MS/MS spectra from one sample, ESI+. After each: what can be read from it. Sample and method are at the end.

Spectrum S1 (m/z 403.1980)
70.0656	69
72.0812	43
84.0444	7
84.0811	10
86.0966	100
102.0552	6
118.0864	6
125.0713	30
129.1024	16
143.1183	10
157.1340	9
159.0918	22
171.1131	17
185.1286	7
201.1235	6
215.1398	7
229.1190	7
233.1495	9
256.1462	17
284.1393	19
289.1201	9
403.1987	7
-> Likely CC(O)C(NC(=O)C(Cc1c[nH]c2ccccc12)NC(=O)C1CCCN1)C(=O)O or a close isomer (C20H26N4O5, [M+H]+). Likely class: Carboxylic acids and derivatives. Confidence 0.74. Eluted at 92 s.
Chance of each structure for C20H26N4O5 [M+H]+: CC(O)C(NC(=O)C(Cc1c[nH]c2ccccc12)NC(=O)C1CCCN1)C(=O)O 0.74; other 0.26
Assigned peaks: m/z 403.1987 precursor; m/z 284.1393 C16H18N3O2+; m/z 256.1462 C17H20O2+•; m/z 233.1495 C10H21N2O4+; m/z 229.1190 C10H17N2O4+; m/z 215.1398 C10H19N2O3+; m/z 201.1235 C9H17N2O3+; m/z 185.1286 C9H17N2O2+; m/z 171.1131 C8H15N2O2+; m/z 159.0918 C10H11N2+; m/z 157.1340 C8H17N2O+; m/z 143.1183 C7H15N2O+; m/z 125.0713 C6H9N2O+; m/z 118.0864 C5H12NO2+; m/z 102.0552 C4H8NO2+; m/z 86.0966 C5H12N+; m/z 84.0811 C5H10N+; m/z 84.0444 C4H6NO+; m/z 72.0812 C4H10N+; m/z 70.0656 C4H8N+

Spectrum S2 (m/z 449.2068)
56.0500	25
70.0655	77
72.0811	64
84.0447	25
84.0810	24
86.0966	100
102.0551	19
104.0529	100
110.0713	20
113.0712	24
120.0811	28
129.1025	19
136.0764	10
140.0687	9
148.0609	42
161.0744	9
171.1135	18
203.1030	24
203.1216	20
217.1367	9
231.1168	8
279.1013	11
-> Best ion formula, uncertain: C18H33N4O7S+. This scan alone may not settle the call. Confidence 0.76. Eluted at 92 s.
Assigned peaks: m/z 279.1013 C10H19N2O5S+; m/z 217.1367 C10H21N2OS+; m/z 203.1216 C9H19N2OS+; m/z 203.1030 C8H15N2O4+; m/z 171.1135 C8H15N2O2+; m/z 161.0744 C6H13N2OS+; m/z 148.0609 C5H10NO4+; m/z 136.0764 C8H10NO+; m/z 120.0811 C8H10N+; m/z 113.0712 C5H9N2O+; m/z 110.0713 C5H8N3+; m/z 104.0529 C4H10NS+; m/z 102.0551 C4H8NO2+; m/z 86.0966 C5H12N+; m/z 84.0810 C5H10N+; m/z 84.0447 C4H6NO+; m/z 72.0811 C4H10N+; m/z 70.0655 C4H8N+; m/z 56.0500 C3H6N+

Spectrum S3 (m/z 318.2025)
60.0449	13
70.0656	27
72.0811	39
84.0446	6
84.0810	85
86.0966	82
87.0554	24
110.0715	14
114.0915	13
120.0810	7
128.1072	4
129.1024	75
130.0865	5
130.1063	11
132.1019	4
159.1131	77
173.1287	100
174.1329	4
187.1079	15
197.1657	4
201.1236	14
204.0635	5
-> Tentatively Ser-Val-Leu, CC(C)CC(NC(=O)C(NC(=O)C(N)CO)C(C)C)C(=O)O or a related isomer (C14H27N3O5, [M+H]+). Likely class: Carboxylic acids and derivatives. Confidence 0.51. Eluted at 92 s.
Chance of each structure for C14H27N3O5 [M+H]+: Ser-Val-Ile, CCC(C)C(NC(=O)C(NC(=O)C(N)CO)C(C)C)C(=O)O 0.20; Ser-Val-Leu, CC(C)CC(NC(=O)C(NC(=O)C(N)CO)C(C)C)C(=O)O 0.15; Ser-Leu-Val, CC(C)CC(NC(=O)C(N)CO)C(=O)NC(C(=O)O)C(C)C 0.07; other 0.58
Assigned peaks: m/z 201.1236 C9H17N2O3+; m/z 197.1657 C11H21N2O+; m/z 187.1079 C8H15N2O3+; m/z 173.1287 C8H17N2O2+; m/z 159.1131 C7H15N2O2+; m/z 132.1019 C6H14NO2+; m/z 130.0865 C6H12NO2+; m/z 128.1072 C7H14NO+; m/z 120.0810 C8H10N+; m/z 114.0915 C6H12NO+; m/z 110.0715 C5H8N3+; m/z 87.0554 C3H7N2O+; m/z 86.0966 C5H12N+; m/z 84.0810 C5H10N+; m/z 84.0446 C4H6NO+; m/z 72.0811 C4H10N+; m/z 70.0656 C4H8N+; m/z 60.0449 C2H6NO+

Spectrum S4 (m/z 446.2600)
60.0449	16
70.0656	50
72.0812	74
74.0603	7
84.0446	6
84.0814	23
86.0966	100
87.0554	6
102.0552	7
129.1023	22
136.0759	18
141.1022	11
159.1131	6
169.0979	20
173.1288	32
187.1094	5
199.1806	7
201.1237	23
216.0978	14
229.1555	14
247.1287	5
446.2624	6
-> C19H36N5O7+; most likely C19H35N5O7 as [M+H]+. No structure assigned. This scan alone may not settle the call. Confidence 0.88. Eluted at 92 s.
Chance of each structure for C19H35N5O7 [M+H]+: CC(C)CC(NC(=O)C(CO)NC(=O)C(CCC(N)=O)NC(=O)C(N)C(C)C)C(=O)O (in silico) 0.08; CCC(C)C(NC(=O)C(CO)NC(=O)C(CCC(N)=O)NC(=O)C(N)C(C)C)C(=O)O (in silico) 0.04; other 0.88
Assigned peaks: m/z 446.2624 precursor; m/z 247.1287 C10H19N2O5+; m/z 229.1555 C11H21N2O3+; m/z 216.0978 C8H14N3O4+; m/z 201.1237 C9H17N2O3+; m/z 199.1806 C11H23N2O+; m/z 173.1288 C8H17N2O2+; m/z 169.0979 C8H13N2O2+; m/z 159.1131 C7H15N2O2+; m/z 141.1022 C7H13N2O+; m/z 136.0759 C8H10NO+; m/z 102.0552 C4H8NO2+; m/z 87.0554 C3H7N2O+; m/z 86.0966 C5H12N+; m/z 84.0814 C5H10N+; m/z 84.0446 C4H6NO+; m/z 74.0603 C3H8NO+; m/z 72.0812 C4H10N+; m/z 70.0656 C4H8N+; m/z 60.0449 C2H6NO+

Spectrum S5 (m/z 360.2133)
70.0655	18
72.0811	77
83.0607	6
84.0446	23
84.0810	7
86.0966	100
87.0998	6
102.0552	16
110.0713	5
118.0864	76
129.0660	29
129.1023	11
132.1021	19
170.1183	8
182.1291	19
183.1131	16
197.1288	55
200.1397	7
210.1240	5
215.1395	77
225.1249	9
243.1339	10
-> Tentatively Glu-Ile-Val, CCC(C)C(NC(=O)C(N)CCC(=O)O)C(=O)NC(C(=O)O)C(C)C or a related isomer (C16H29N3O6, [M+H]+). Likely class: Polypeptides. Confidence 0.51. Eluted at 94 s.
Chance of each structure for C16H29N3O6 [M+H]+: Glu-Ile-Val, CCC(C)C(NC(=O)C(N)CCC(=O)O)C(=O)NC(C(=O)O)C(C)C 0.34; Glu-Leu-Val, CC(C)CC(NC(=O)C(N)CCC(=O)O)C(=O)NC(C(=O)O)C(C)C 0.09; other 0.57
Assigned peaks: m/z 243.1339 C11H19N2O4+; m/z 215.1395 C10H19N2O3+; m/z 210.1240 C10H16N3O2+; m/z 200.1397 C9H18N3O2+; m/z 197.1288 C10H17N2O2+; m/z 183.1131 C9H15N2O2+; m/z 182.1291 C9H16N3O+; m/z 170.1183 C9H16NO2+; m/z 132.1021 C6H14NO2+; m/z 129.0660 C5H9N2O2+; m/z 118.0864 C5H12NO2+; m/z 110.0713 C5H8N3+; m/z 102.0552 C4H8NO2+; m/z 86.0966 C5H12N+; m/z 84.0810 C5H10N+; m/z 84.0446 C4H6NO+; m/z 83.0607 C4H7N2+; m/z 72.0811 C4H10N+; m/z 70.0655 C4H8N+

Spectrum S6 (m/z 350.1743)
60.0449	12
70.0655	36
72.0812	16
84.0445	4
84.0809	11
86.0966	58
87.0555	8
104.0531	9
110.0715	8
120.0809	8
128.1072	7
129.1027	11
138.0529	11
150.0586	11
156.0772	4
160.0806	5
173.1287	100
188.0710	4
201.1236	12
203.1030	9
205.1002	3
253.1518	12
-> C14H28N3O5S+; most likely C14H27N3O5S as [M+H]+. No structure assigned. Likely class: Carboxylic acids and derivatives. Confidence 0.98. Eluted at 94 s.
Chance of each structure for C14H27N3O5S [M+H]+: Ser-Ile-Met, CCC(C)C(NC(=O)C(N)CO)C(=O)NC(CCSC)C(=O)O 0.30; Ser-Leu-Met, CSCCC(NC(=O)C(CC(C)C)NC(=O)C(N)CO)C(=O)O 0.16; other 0.54
Assigned peaks: m/z 203.1030 C8H15N2O4+; m/z 201.1236 C9H17N2O3+; m/z 173.1287 C8H17N2O2+; m/z 150.0586 C5H12NO2S+; m/z 128.1072 C7H14NO+; m/z 120.0809 C8H10N+; m/z 110.0715 C5H8N3+; m/z 104.0531 C4H10NS+; m/z 87.0555 C3H7N2O+; m/z 86.0966 C5H12N+; m/z 84.0809 C5H10N+; m/z 72.0812 C4H10N+; m/z 70.0655 C4H8N+; m/z 60.0449 C2H6NO+

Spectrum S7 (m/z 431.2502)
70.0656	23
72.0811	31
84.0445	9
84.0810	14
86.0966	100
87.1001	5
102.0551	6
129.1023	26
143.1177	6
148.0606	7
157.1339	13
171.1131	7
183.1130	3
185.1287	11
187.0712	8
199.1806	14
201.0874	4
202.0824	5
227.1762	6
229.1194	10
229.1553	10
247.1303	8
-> C19H35N4O7+; most likely C19H34N4O7 as [M+H]+. No structure assigned. Confidence 0.86. Eluted at 95 s.
Assigned peaks: m/z 229.1553 C11H21N2O3+; m/z 229.1194 C10H17N2O4+; m/z 227.1762 C12H23N2O2+; m/z 202.0824 C7H12N3O4+; m/z 199.1806 C11H23N2O+; m/z 187.0712 C7H11N2O4+; m/z 185.1287 C9H17N2O2+; m/z 171.1131 C8H15N2O2+; m/z 157.1339 C8H17N2O+; m/z 148.0606 C5H10NO4+; m/z 143.1177 C7H15N2O+; m/z 102.0551 C4H8NO2+; m/z 86.0966 C5H12N+; m/z 84.0810 C5H10N+; m/z 84.0445 C4H6NO+; m/z 72.0811 C4H10N+; m/z 70.0656 C4H8N+

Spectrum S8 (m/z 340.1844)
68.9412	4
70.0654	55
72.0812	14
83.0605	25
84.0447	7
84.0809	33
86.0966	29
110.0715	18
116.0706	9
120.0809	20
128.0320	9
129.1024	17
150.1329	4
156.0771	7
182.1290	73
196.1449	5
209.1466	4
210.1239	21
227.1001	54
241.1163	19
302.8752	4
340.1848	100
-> C14H27N3NaO5+; most likely C14H27N3O5 as [M+Na]+. No structure assigned. Confidence 0.72. Eluted at 95 s.
Assigned peaks: m/z 340.1848 precursor; m/z 241.1163 C9H18N2NaO4+; m/z 227.1001 C8H16N2NaO4+; m/z 210.1239 C10H16N3O2+; m/z 196.1449 C10H18N3O+; m/z 182.1290 C9H16N3O+; m/z 156.0771 C6H10N3O2+; m/z 128.0320 C3H7NNaO3+; m/z 120.0809 C8H10N+; m/z 116.0706 C5H10NO2+; m/z 110.0715 C5H8N3+; m/z 86.0966 C5H12N+; m/z 84.0809 C5H10N+; m/z 84.0447 C4H6NO+; m/z 83.0605 C4H7N2+; m/z 72.0812 C4H10N+; m/z 70.0654 C4H8N+

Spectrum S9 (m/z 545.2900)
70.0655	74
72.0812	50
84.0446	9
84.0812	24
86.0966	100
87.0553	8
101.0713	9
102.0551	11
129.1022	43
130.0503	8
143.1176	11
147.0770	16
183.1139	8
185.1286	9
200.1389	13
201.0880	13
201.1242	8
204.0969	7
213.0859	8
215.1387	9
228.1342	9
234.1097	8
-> By mass alone: 147.0770 C5H11N2O3+, 130.0503 C5H8NO3+, 102.0551 C4H8NO2+, 101.0713 C4H9N2O+, 87.0553 C3H7N2O+, 86.0966 C5H12N+, 84.0812 C5H10N+, 84.0446 C4H6NO+, 72.0812 C4H10N+, 70.0655 C4H8N+. Possible markers: 86.0966 (leucine or isoleucine immonium), 84.0812 (lysine or pipecolate immonium), 70.0655 (proline immonium). No confident formula. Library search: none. Eluted at 96 s.

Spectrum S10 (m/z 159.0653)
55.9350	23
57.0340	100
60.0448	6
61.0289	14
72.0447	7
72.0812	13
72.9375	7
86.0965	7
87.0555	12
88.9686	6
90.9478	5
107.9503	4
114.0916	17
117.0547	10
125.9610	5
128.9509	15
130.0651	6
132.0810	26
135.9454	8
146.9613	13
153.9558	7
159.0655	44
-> Best ion formula, uncertain: C7H11O4+. Confidence 0.85. Eluted at 97 s.
Chance of each structure: Glyceryl diacetate, CC(=O)OCC(CO)OC(C)=O as [M+H-H2O]+ 0.15; (3-acetyloxy-2-hydroxypropyl) acetate, CC(=O)OCC(O)COC(C)=O as [M+H-H2O]+ 0.06; [(E)-3-acetyloxyprop-2-enyl] acetate, CC(=O)OC=CCOC(C)=O as [M+H]+ 0.06; 2-acetyloxyprop-1-enyl acetate, CC(=O)OC=C(C)OC(C)=O as [M+H]+ 0.06; other 0.67
Assigned peaks: m/z 159.0655 precursor; m/z 117.0547 C5H9O3+; m/z 61.0289 C2H5O2+; m/z 57.0340 C3H5O+

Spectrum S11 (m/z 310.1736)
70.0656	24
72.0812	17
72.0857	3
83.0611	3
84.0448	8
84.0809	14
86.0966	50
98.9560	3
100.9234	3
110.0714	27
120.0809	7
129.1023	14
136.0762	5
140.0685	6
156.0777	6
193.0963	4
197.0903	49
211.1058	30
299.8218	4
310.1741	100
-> C13H25N3NaO4+; most likely C13H25N3O4 as [M+Na]+. No structure assigned. Confidence 0.89. Eluted at 98 s.
Chance of each structure for C13H25N3O4 [M+Na]+: Ile-Gly-Val, CCC(C)C(N)C(=O)NCC(=O)NC(C(=O)O)C(C)C 0.13; other 0.87
Assigned peaks: m/z 310.1741 precursor; m/z 211.1058 C8H16N2NaO3+; m/z 197.0903 C7H14N2NaO3+; m/z 140.0685 C5H11NNaO2+; m/z 136.0762 C8H10NO+; m/z 120.0809 C8H10N+; m/z 110.0714 C5H8N3+; m/z 86.0966 C5H12N+; m/z 84.0809 C5H10N+; m/z 84.0448 C4H6NO+; m/z 83.0611 C4H7N2+; m/z 72.0812 C4H10N+; m/z 70.0656 C4H8N+

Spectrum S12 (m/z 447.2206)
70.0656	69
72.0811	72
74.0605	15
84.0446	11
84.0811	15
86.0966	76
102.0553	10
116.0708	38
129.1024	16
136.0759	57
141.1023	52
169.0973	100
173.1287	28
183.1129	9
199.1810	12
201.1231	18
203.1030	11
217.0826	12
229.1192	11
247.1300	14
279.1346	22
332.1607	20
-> Best ion formula, uncertain: C20H32N4NaO6+. Another ion of the same compound would help confirm this. Confidence 0.60. Eluted at 98 s.
Assigned peaks: m/z 332.1607 C17H22N3O4+; m/z 279.1346 C14H19N2O4+; m/z 229.1192 C10H17N2O4+; m/z 217.0826 C8H13N2O5+; m/z 203.1030 C8H15N2O4+; m/z 201.1231 C9H17N2O3+; m/z 199.1810 C11H23N2O+; m/z 183.1129 C9H15N2O2+; m/z 173.1287 C8H17N2O2+; m/z 169.0973 C8H13N2O2+; m/z 141.1023 C7H13N2O+; m/z 136.0759 C8H10NO+; m/z 116.0708 C5H10NO2+; m/z 102.0553 C4H8NO2+; m/z 86.0966 C5H12N+; m/z 84.0811 C5H10N+; m/z 84.0446 C4H6NO+; m/z 74.0605 C3H8NO+; m/z 72.0811 C4H10N+; m/z 70.0656 C4H8N+

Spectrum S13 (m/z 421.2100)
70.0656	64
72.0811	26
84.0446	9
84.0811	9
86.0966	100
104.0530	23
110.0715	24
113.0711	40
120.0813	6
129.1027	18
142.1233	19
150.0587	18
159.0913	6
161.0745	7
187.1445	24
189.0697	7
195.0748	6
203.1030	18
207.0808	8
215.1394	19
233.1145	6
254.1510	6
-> C17H33N4O6S+; most likely C17H32N4O6S as [M+H]+. No structure assigned. Confidence 0.71. Eluted at 98 s.
Assigned peaks: m/z 254.1510 C12H20N3O3+; m/z 215.1394 C10H19N2O3+; m/z 203.1030 C8H15N2O4+; m/z 187.1445 C9H19N2O2+; m/z 161.0745 C6H13N2OS+; m/z 159.0913 C10H11N2+; m/z 150.0587 C5H12NO2S+; m/z 142.1233 C8H16NO+; m/z 120.0813 C8H10N+; m/z 113.0711 C5H9N2O+; m/z 110.0715 C5H8N3+; m/z 104.0530 C4H10NS+; m/z 86.0966 C5H12N+; m/z 84.0811 C5H10N+; m/z 84.0446 C4H6NO+; m/z 72.0811 C4H10N+; m/z 70.0656 C4H8N+

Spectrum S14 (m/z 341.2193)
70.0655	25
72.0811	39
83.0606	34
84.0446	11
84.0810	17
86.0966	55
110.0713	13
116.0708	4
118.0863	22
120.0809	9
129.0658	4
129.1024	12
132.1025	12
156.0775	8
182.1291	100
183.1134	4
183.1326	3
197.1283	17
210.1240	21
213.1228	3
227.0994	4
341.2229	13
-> Best ion formula, uncertain: C16H29N4O4+. Another ion of the same compound would help confirm this. Confidence 0.75. Eluted at 99 s.
Assigned peaks: m/z 210.1240 C10H16N3O2+; m/z 197.1283 C10H17N2O2+; m/z 182.1291 C9H16N3O+; m/z 156.0775 C6H10N3O2+; m/z 132.1025 C6H14NO2+; m/z 120.0809 C8H10N+; m/z 118.0863 C5H12NO2+; m/z 110.0713 C5H8N3+; m/z 86.0966 C5H12N+; m/z 84.0810 C5H10N+; m/z 84.0446 C4H6NO+; m/z 83.0606 C4H7N2+; m/z 72.0811 C4H10N+; m/z 70.0655 C4H8N+

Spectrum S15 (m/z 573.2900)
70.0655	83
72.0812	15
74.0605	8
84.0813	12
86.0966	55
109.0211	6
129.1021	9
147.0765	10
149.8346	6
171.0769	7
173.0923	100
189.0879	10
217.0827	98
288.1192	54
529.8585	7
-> Best ion formula, uncertain: C24H41N6O10+. Confidence 0.62. Eluted at 99 s.
Assigned peaks: m/z 288.1192 C11H18N3O6+; m/z 173.0923 C7H13N2O3+; m/z 171.0769 C7H11N2O3+; m/z 147.0765 C5H11N2O3+; m/z 86.0966 C5H12N+; m/z 84.0813 C5H10N+; m/z 74.0605 C3H8NO+; m/z 72.0812 C4H10N+; m/z 70.0655 C4H8N+

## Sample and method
Source: Mus musculus
Mass spectrometer: Q Exactive
Extract: methanol-water (1:1)
Method: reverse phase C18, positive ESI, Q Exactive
Material: duodenum
Data set: ABX 3D Mouse Plates 1-16
Tags: 3DMouse
